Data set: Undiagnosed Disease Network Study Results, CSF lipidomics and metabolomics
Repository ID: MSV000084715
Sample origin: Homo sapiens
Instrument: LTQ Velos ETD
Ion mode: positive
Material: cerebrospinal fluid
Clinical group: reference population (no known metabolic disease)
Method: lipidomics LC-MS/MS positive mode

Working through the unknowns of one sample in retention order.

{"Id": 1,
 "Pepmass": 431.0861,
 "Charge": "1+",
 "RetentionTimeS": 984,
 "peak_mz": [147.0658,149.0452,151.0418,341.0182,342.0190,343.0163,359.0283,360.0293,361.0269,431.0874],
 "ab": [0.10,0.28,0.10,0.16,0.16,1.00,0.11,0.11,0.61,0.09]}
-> Likely metal adduct ion.

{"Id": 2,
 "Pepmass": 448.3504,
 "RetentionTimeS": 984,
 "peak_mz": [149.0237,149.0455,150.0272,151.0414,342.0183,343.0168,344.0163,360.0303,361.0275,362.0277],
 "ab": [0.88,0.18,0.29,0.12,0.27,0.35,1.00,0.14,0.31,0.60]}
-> Tentative composition C28H47O4+. What was isolated is the M+1 isotope of that ion.

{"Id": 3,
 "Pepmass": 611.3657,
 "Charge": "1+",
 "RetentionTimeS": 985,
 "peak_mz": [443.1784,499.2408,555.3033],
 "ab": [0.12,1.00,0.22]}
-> Tentative composition C40H52O3P+. Likely class: Benzene and substituted derivatives.
Peak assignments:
443.1784 C28H28O3P+ loss of C12H24
499.2408 C32H36O3P+ loss of C8H16
555.3033 C36H44O3P+ loss of C4H8
Structure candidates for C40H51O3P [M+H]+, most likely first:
10% CC(C)(C)c1ccc(OP(Oc2ccc(-c3ccccc3)cc2)Oc2ccc(C(C)(C)C)cc2C(C)(C)C)c(C(C)(C)C)c1 (in silico)
90% none of these

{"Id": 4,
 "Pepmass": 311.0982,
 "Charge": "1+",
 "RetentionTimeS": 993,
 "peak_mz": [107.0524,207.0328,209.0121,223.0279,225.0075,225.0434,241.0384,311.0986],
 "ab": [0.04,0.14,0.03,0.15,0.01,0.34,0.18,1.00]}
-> Likely siloxane background ion.

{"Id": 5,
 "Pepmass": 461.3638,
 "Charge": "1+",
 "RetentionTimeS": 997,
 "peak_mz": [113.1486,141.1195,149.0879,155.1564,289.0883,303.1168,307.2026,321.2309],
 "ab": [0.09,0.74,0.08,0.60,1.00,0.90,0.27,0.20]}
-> Tentative composition C29H49O4+. A better scan would help confirm this. Much of the strong signal is not assigned to this ion.

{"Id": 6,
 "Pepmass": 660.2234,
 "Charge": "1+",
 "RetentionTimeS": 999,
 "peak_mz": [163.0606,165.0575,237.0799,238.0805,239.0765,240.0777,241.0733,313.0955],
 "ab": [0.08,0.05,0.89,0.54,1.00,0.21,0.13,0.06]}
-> Small ions: 163.0606 C6H11O5+. Tentative formulas, best first: C31H38N3O11S+ 0.15.

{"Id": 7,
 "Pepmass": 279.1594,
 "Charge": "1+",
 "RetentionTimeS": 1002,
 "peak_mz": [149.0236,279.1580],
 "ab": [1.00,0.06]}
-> C16H23O4+; most likely C16H22O4 as [M+H]+. No structure assigned.
Peak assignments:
149.0236 C8H5O3+ loss of C8H18O
279.1580 C16H23O4+ (precursor)
Structure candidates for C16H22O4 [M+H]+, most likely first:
34% Dibutyl phthalate, CCCCOC(=O)c1ccccc1C(=O)OCCCC
7% Diisobutyl phthalate, CC(C)COC(=O)c1ccccc1C(=O)OCC(C)C
6% Octyl hydrogen phthalate, CCCCCCCCOC(=O)c1ccccc1C(=O)O
53% none of these

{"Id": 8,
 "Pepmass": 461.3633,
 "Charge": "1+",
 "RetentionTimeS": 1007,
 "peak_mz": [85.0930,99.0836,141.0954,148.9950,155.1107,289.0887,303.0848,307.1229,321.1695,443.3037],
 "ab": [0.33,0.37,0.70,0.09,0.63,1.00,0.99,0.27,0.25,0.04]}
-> Tentative composition C29H49O4+. A better scan would help confirm this. Much of the strong signal is not assigned to this ion.

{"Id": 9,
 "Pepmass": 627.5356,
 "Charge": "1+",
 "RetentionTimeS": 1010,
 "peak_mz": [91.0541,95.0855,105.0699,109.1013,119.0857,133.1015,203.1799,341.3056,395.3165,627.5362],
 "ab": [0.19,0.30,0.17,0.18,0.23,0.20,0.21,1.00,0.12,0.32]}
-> Tentative composition C41H71O4+.
Peak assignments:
91.0541 C7H7+
95.0855 C7H11+
105.0699 C8H9+
109.1013 C8H13+
119.0857 C9H11+
133.1015 C10H13+
203.1799 C15H23+
341.3056 C21H41O3+
395.3165 C24H43O4+
627.5362 C41H71O4+ (precursor)

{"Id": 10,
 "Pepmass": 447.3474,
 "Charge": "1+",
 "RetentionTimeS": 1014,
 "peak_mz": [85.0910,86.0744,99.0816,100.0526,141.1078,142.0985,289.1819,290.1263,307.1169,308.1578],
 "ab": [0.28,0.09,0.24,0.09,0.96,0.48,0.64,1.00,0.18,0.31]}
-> Tentative composition C28H47O4+. A better scan would help confirm this. Much of the strong signal is not assigned to this ion.

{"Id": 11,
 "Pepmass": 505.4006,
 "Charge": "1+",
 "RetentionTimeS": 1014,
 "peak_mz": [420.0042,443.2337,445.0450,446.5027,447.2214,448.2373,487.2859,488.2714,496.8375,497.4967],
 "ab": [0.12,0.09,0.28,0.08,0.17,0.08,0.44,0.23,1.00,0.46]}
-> Tentative composition C30H53N2O4+. A better scan would help confirm this. Much of the strong signal is not assigned to this ion.

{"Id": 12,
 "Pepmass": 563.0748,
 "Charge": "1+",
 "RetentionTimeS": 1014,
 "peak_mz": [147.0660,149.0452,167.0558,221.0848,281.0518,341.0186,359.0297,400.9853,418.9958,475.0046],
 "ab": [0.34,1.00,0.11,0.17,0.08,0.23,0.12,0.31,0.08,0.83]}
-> Likely siloxane background ion.

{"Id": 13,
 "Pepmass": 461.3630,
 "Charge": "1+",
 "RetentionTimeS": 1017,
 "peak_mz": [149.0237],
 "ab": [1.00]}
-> [M+H]+ of C29H48O4; a weak lead is 1-O-decyl 2-O-undecyl benzene-1,2-dicarboxylate, CCCCCCCCCCCOC(=O)c1ccccc1C(=O)OCCCCCCCCCC or something close to it.
Peak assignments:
149.0237 C8H5O3+
Structure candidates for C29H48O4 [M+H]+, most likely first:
37% 1-O-decyl 2-O-undecyl benzene-1,2-dicarboxylate, CCCCCCCCCCCOC(=O)c1ccccc1C(=O)OCCCCCCCCCC
12% 1-O-decyl 2-O-(9-methyldecyl) benzene-1,2-dicarboxylate, CCCCCCCCCCOC(=O)c1ccccc1C(=O)OCCCCCCCCC(C)C
6% 2-O-(8-methylnonyl) 1-O-undecyl benzene-1,2-dicarboxylate, CCCCCCCCCCCOC(=O)c1ccccc1C(=O)OCCCCCCCC(C)C
3% CC(C)CCCCCCCCOC(=O)c1ccccc1C(=O)OCCCCCCCC(C)C
3% CC(C)CCCCCCCCCCOC(=O)c1ccccc1C(=O)OCCCCCC(C)C
39% none of these

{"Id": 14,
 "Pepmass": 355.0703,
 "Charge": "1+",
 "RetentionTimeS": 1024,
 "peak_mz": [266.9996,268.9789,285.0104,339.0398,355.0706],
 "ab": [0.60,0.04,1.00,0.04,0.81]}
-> Likely siloxane background ion.

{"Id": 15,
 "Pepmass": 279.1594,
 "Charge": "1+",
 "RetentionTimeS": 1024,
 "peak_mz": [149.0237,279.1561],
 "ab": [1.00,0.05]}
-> C16H23O4+; most likely C16H22O4 as [M+H]+. No structure assigned. Likely class: Benzene and substituted derivatives.
Peak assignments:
149.0237 C8H5O3+ loss of C8H18O
279.1561 C16H23O4+ (precursor)
Structure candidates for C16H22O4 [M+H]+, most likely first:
34% Dibutyl phthalate, CCCCOC(=O)c1ccccc1C(=O)OCCCC
7% Diisobutyl phthalate, CC(C)COC(=O)c1ccccc1C(=O)OCC(C)C
5% Octyl hydrogen phthalate, CCCCCCCCOC(=O)c1ccccc1C(=O)O
54% none of these
